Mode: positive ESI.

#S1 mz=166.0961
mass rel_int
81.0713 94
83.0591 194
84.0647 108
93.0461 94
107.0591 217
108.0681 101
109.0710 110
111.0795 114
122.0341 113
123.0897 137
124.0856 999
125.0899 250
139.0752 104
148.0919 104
Best ion formula, uncertain: C8H12N3O+. A better scan would help confirm this. Observed at 581 s.
Peaks:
m/z 124.0856 C6H10N3+ (C2H2O lost)
m/z 122.0341 C5H4N3O+ (C3H8 lost)
m/z 111.0795 C7H11O+ (CHN3 lost)
m/z 107.0591 C6H7N2+ (C2H5NO lost)
m/z 83.0591 C4H7N2+ (C4H5NO lost)

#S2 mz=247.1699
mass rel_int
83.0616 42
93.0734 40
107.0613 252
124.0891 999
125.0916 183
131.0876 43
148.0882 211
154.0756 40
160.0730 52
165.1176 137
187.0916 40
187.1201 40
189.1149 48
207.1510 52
Best ion formula, uncertain: C16H23O2+. Observed at 596 s.

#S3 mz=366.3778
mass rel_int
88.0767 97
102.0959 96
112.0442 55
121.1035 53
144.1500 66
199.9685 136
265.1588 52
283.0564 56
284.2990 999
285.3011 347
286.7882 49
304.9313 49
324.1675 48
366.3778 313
Fragments with one fitting formula: 144.1500 C7H18N3+, 88.0767 C4H10NO+. Observed at 604 s.

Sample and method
Organisms in the study include: Homo sapiens, Rattus norvegicus
MS platform: maXis
Preparation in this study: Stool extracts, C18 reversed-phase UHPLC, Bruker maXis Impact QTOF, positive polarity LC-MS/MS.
Material: stool
Method: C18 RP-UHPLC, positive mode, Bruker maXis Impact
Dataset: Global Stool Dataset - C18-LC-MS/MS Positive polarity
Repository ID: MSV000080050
